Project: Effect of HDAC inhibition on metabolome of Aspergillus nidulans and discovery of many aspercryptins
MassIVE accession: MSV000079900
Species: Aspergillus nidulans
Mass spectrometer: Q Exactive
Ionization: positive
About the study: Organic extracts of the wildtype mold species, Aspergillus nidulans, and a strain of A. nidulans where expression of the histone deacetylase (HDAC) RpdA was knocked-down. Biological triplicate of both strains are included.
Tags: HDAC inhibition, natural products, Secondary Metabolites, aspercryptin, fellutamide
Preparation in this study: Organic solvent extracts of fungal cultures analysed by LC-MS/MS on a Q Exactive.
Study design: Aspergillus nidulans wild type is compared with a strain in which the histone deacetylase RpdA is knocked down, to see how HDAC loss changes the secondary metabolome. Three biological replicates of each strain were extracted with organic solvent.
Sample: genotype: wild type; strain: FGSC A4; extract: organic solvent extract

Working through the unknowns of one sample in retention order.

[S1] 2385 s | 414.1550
236.055 100 C11H10NO5+ (loss of C11H14O2)
312.087 24 C17H14NO5+ (loss of C5H10O2)
283.060 15 C16H11O5+ (loss of C6H13NO2)
369.204 15
358.092 7 C18H16NO7+ (loss of C4H8)
414.155 6 C22H24NO7+ (precursor)
179.034 5 C9H7O4+
222.076 5 C11H12NO4+ (loss of C11H12O3)
370.207 5
395.183 5
Call: Tentative composition C22H24NO7+.
Ranked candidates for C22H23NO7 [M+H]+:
  CCC(C(=O)OCC(=O)Nc1cc(C(=O)OC)cc(C(=O)OC)c1)c1ccccc1: 0.12
  Irpexine, CC(C)=CCc1ccc(O)c(C2c3c(O)cc(C(=O)O)cc3C(=O)N2CCO)c1O: 0.06
  COC(=O)c1cc(NC(=O)COC(=O)C(C)(C)c2ccccc2)cc(C(=O)OC)c1: 0.05
  CCC(C(=O)OCC(=O)Nc1cc(C(=O)OC)ccc1C(=O)OC)c1ccccc1: 0.04
  other: 0.73

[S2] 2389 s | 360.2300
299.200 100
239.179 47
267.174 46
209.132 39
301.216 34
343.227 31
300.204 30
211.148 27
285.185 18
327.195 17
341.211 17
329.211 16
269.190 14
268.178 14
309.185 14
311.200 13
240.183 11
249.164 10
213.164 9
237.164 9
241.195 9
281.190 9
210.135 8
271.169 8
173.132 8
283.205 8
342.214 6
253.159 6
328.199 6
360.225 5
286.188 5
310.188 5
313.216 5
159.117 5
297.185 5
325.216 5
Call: Reads as calcium adduct ion (CaC16H36N2O4+).

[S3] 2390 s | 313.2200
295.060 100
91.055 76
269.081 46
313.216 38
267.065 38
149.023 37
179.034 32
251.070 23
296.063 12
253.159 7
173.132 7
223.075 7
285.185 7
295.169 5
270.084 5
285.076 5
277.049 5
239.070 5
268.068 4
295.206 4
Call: By mass alone: 91.055 C7H7+.

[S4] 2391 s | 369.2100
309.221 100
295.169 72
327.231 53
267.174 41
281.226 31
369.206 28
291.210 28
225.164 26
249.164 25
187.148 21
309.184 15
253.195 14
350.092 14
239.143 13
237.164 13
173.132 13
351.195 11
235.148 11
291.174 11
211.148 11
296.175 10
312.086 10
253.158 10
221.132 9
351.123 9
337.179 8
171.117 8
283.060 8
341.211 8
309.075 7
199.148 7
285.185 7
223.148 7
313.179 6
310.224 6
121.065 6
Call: By mass alone: 173.132 C13H17+, 171.117 C13H15+.

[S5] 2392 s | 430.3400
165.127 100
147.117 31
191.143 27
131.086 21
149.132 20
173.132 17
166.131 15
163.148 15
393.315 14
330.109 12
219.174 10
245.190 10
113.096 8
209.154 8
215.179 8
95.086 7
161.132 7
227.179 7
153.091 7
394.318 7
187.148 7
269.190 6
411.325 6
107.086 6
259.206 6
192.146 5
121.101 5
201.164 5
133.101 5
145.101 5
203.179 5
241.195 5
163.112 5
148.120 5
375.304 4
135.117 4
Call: By mass alone: 173.132 C13H17+, 163.148 C12H19+, 161.132 C12H17+, 149.132 C11H17+, 147.117 C11H15+, 133.101 C10H13+, 131.086 C10H11+, 121.101 C9H13+, 113.096 C7H13O+, 107.086 C8H11+, 95.086 C7H11+.

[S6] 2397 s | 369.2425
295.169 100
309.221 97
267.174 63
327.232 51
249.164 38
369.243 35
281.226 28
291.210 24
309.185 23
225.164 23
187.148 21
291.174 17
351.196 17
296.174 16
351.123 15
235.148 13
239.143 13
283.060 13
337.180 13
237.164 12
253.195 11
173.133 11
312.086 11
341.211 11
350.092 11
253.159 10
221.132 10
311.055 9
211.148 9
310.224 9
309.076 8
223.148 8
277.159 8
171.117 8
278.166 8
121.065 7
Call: Reads as calcium adduct ion (CaC16H38N2O3Na+).

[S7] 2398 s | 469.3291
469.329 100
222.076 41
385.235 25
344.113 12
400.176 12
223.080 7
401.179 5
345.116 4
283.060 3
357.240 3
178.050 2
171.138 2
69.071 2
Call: Ion C28H46NaO4+, likely [M+Na]+ of C28H46O4; structure open.

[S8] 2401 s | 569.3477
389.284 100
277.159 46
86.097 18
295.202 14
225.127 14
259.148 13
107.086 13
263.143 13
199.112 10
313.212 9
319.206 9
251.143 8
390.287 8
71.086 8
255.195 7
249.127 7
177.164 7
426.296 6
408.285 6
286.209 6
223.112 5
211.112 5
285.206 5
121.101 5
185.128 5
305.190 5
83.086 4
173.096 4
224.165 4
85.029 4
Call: Precursor loses C6H12O6 to 389.284. By mass alone: 107.086 C8H11+, 86.097 C5H12N+, 71.086 C5H11+.

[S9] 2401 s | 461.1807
165.164 100 C12H21+
81.070 85 C6H9+
317.102 56 C17H17O6+ (loss of C7H12O3)
343.081 48 C18H15O7+ (loss of C6H14O2)
425.306 32
333.096 30
361.091 27
411.144 26 C23H23O7+ (loss of CH6O2)
109.101 25 C8H13+
95.086 24 C7H11+
429.154 24 C23H25O8+ (loss of CH4O)
300.063 23 C16H12O6+•
383.149 23 C22H23O6+ (loss of C2H6O3)
407.295 22
375.107 21 C19H19O8+ (loss of C5H10O)
373.092 21 C19H17O8+ (loss of C5H12O)
341.138 19 C20H21O5+ (loss of C4H8O4)
328.058 18 C17H12O7+•
443.316 17
301.070 17 C16H13O6+ (loss of C8H16O3)
285.076 17 C16H13O5+ (loss of C8H16O4)
397.128 17 C22H21O7+ (loss of C2H8O2)
69.071 17 C5H9+
327.086 16 C18H15O6+ (loss of C6H14O3)
351.123 16 C21H19O5+ (loss of C3H10O4)
355.081 16
299.091 14 C17H15O5+ (loss of C7H14O4)
295.060 13
83.086 12 C6H11+
331.117 12 C18H19O6+ (loss of C6H10O3)
369.133 12 C21H21O6+ (loss of C3H8O3)
392.110 12 C19H20O9+•
163.148 11 C12H19+
89.060 11 C4H9O2+
313.070 10 C17H13O6+ (loss of C7H16O3)
323.127 10 C20H19O4+ (loss of C4H10O5)
Call: Tentative composition C24H29O9+.

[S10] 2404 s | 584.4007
285.206 100 C16H29O4+
241.180 40 C14H25O3+
89.060 16 C4H9O2+
133.086 15 C6H13O3+
329.232 14
373.258 13
417.285 6
177.112 5 C8H17O4+
549.363 5 C28H53O10+ (loss of H2O + NH3)
Call: Tentative composition C28H58NO11+.

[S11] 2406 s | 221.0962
221.096 100 C16H13O+ (precursor)
193.101 32 C15H13+ (loss of CO)
203.085 9 C16H11+ (loss of H2O)
143.049 8 C10H7O+ (loss of C6H6)
115.055 8 C9H7+ (loss of C7H6O)
203.071 6
161.060 4
105.034 4 C7H5O+ (loss of C9H8)
167.034 4
205.159 3
202.167 2
194.105 2
178.078 2
161.096 2
203.179 2
193.159 2
189.055 2
179.034 1
179.107 1
165.091 1
91.055 1 C7H7+ (loss of C9H6O)
148.039 1
Call: Ion C16H13O+, likely [M+H]+ of C16H12O; structure open.
Ranked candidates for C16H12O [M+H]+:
  2,5-diphenylfuran, c1ccc(-c2ccc(-c3ccccc3)o2)cc1: 0.46
  other: 0.54

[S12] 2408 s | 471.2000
295.060 100 C17H11O5+ (loss of C9H20O3)
313.070 69 C17H13O6+ (loss of C9H18O2)
179.034 46 C9H7O4+
73.065 43 C4H9O+
69.071 30 C5H9+
203.107 13 C13H15O2+
353.102 12 C20H17O6+ (loss of C6H14O2)
386.238 11
335.091 11
299.258 8
171.138 8 C10H19O2+
269.081 8 C16H13O4+
267.065 6 C16H11O4+
296.063 5
314.074 4
Call: Ion C26H31O8+, likely [M+H]+ of C26H30O8; structure open.

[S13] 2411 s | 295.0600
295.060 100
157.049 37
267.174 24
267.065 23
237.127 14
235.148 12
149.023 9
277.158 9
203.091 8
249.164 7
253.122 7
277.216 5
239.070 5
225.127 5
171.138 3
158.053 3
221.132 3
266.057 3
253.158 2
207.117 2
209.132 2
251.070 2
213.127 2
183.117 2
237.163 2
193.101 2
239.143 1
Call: Tentative composition C17H11O5+.

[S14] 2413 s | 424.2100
356.149 100 C20H22NO5+ (loss of C5H8)
283.060 73 C16H11O5+ (loss of C9H19N)
300.086 57 C16H14NO5+ (loss of C9H16)
312.086 11 C17H14NO5+ (loss of C8H16)
221.081 9 C12H13O4+
206.118 7 C12H16NO2+
256.199 6
357.152 5
178.050 4 C9H8NO3+
69.071 4 C5H9+
Call: Tentative composition C25H30NO5+.

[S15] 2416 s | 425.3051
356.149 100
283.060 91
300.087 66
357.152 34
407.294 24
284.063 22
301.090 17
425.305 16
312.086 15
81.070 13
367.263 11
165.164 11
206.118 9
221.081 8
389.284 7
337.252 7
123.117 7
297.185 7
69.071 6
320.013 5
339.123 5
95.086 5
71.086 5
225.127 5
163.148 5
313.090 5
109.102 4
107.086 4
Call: Composition C28H41O3+; not identified further. This scan alone may not settle the call. Much of the strong signal is not assigned to this ion.

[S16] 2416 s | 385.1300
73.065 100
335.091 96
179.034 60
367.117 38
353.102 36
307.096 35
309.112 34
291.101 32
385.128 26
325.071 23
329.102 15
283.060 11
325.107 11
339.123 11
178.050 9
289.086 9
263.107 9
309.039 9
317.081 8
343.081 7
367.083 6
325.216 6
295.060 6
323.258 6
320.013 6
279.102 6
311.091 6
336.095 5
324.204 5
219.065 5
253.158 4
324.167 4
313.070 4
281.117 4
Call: Tentative formulas, best first: C21H21O7+ (91% of fragment height). Assuming C21H21O7+: fragment formulas: 367.117 C21H19O6+, 353.102 C20H17O6+, 343.081 C18H15O7+, 339.123 C20H19O5+, 335.091 C20H15O5+, 329.102 C18H17O6+, 325.107 C19H17O5+, 325.071 C18H13O6+, 317.081 C20H13O4+, 313.070 C17H13O6+, 311.091 C18H15O5+, 309.112 C19H17O4+, 307.096 C19H15O4+, 295.060 C17H11O5+, 291.101 C19H15O3+, 289.086 C19H13O3+, 283.060 C16H11O5+, 281.117 C18H17O3+, 279.102 C18H15O3+, 263.107 C18H15O2+, 253.158 C18H21O+, 219.065 C12H11O4+, 179.034 C9H7O4+, 73.065 C4H9O+.
